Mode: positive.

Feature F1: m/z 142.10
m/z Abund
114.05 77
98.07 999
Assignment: Best ion formula, uncertain: C6H12N3O+. Retention 14.9 min. Collision energy 35.

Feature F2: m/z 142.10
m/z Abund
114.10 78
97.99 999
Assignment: Best ion formula, uncertain: C6H12N3O+. Retention 15.0 min. Collision energy 35.

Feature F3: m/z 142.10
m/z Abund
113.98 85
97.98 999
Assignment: Best ion formula, uncertain: C6H12N3O+. This scan alone may not settle the call. Retention 14.8 min. Collision energy 35.

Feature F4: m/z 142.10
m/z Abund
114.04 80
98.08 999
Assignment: Best ion formula, uncertain: C6H12N3O+. Retention 14.8 min. Collision energy 35.

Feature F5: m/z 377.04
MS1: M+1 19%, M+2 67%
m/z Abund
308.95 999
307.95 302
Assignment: Reads as inorganic or metal-containing ion. This scan alone may not settle the call. Estimated probability 0.78. Retention 14.9 min. Collision energy 35.

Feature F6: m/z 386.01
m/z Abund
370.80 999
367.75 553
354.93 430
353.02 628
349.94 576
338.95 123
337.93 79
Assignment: Reads as inorganic or metal-containing ion. Estimated probability 0.65. Retention 14.8 min. Collision energy 35.

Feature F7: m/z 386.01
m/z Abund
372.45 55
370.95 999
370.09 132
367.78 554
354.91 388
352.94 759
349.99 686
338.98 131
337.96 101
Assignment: Reads as inorganic or metal-containing ion. Estimated probability 0.65. Retention 14.9 min. Collision energy 35.

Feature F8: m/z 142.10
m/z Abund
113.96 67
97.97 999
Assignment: Best ion formula, uncertain: C6H12N3O+. This scan alone may not settle the call. Retention 14.9 min. Collision energy 35.

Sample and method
MS platform: LTQ-FT (Thermo Fisher Scientific)
This injection: a blank or control run
Dataset: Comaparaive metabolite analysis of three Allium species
